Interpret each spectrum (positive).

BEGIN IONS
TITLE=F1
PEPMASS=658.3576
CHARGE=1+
70.065 100 C4H8N+
72.081 18 C4H10N+
84.045 8 C4H6NO+
84.081 6 C5H10N+
86.097 37 C5H12N+
120.081 11 C8H10N+
127.087 18 C6H11N2O+
129.103 6 C6H13N2O+
130.050 12 C5H8NO3+
141.103 5 C7H13N2O+
147.077 22 C5H11N2O3+
155.082 16 C7H11N2O2+
169.134 13 C9H17N2O+
183.150 33 C10H19N2O+
211.144 8 C11H19N2O2+
217.134 7 C13H17N2O+
245.113 11 C10H17N2O5+
357.214 9 C16H29N4O5+
END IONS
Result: Likely formula C32H47N7O8 ([M+H]+, ion C32H48N7O8+). Likely class: Polypeptides. tR 2.8 min.

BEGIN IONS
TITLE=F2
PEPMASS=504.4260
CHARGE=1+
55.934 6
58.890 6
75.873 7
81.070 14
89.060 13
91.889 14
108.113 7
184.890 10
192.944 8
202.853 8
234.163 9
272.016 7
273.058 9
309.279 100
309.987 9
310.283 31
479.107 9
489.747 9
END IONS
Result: Small ions: 89.060 C4H9O2+, 81.070 C6H9+. Formula: undetermined. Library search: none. tR 7.0 min.

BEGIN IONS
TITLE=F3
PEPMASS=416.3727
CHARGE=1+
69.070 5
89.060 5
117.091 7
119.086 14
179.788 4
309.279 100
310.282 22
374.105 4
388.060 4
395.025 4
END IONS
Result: Small ions: 119.086 C9H11+, 117.091 C6H13O2+, 69.070 C5H9+. Tentative formulas, best first: C24H50NO4+ (score 0.09, explains 30%). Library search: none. tR 7.6 min.

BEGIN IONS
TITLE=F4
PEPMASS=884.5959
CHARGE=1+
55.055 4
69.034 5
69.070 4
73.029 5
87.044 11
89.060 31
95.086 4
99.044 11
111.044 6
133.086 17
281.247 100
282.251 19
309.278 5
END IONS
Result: Small ions: 133.086 C6H13O3+, 111.044 C6H7O2+, 99.044 C5H7O2+, 89.060 C4H9O2+, 87.044 C4H7O2+, 73.029 C3H5O2+. Formula: undetermined. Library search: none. tR 6.2 min.

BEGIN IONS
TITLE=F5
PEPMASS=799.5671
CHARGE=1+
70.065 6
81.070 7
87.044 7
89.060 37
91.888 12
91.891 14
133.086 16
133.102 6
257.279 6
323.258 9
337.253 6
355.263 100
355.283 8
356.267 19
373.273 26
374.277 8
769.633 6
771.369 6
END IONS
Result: Small ions: 133.086 C6H13O3+, 89.060 C4H9O2+, 87.044 C4H7O2+, 81.070 C6H9+, 70.065 C4H8N+. Formula: undetermined. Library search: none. tR 4.3 min.

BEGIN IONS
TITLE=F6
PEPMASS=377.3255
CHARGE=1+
86.993 6
89.060 100
90.977 44
91.890 10
106.951 14
107.070 7 C4H11O3+
133.086 45
143.086 7
151.097 27 C6H15O4+
158.964 8
184.889 29
195.123 50 C8H19O5+
227.200 25
242.847 22
251.196 6
282.042 6
286.719 7
372.860 6
END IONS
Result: Ion formula probably C21H45O5+. Another ion of the same compound would help confirm this. tR 6.3 min.

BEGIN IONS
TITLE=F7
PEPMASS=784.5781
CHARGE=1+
55.055 10 C4H7+
83.086 8 C6H11+
87.044 15 C4H7O2+
89.060 67 C4H9O2+
133.086 28 C6H13O3+
177.112 9 C8H17O4+
188.810 7
216.081 8 C16H10N+
309.279 100 C20H37O2+
310.282 14
311.295 32 C20H39O2+
312.297 43
313.299 11
314.334 7
395.349 7
466.798 7
546.778 7
547.708 7
END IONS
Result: Likely formula C40H78O13 ([M+NH4]+, ion C40H82NO13+). A better scan would help confirm this. tR 7.2 min.
Chance of each structure for C40H78O13 [M+NH4]+: CCCCCCCCC=CCCCCCCCC(=O)OCCOCCOCCOCCOCCOCCOCCOCCOCCOCCOCCO (in silico): 0.16 | not listed: 0.84

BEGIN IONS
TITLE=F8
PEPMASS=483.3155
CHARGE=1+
70.065 14 C4H8N+
84.044 4 C4H6NO+
84.081 10 C5H10N+
86.097 12 C5H12N+
110.071 7 C5H8N3+
129.103 8 C6H13N2O+
140.069 6 C5H11NNaO2+
253.152 100 C11H22N2NaO3+
254.156 12
END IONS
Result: Ion formula probably C22H44N4NaO6+. Likely class: Carboxylic acids and derivatives. tR 0.7 min.

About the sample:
Mass spectrometer: Q Exactive
Run type: blank
Data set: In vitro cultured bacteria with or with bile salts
Tags: Bile acids, Mono-culture
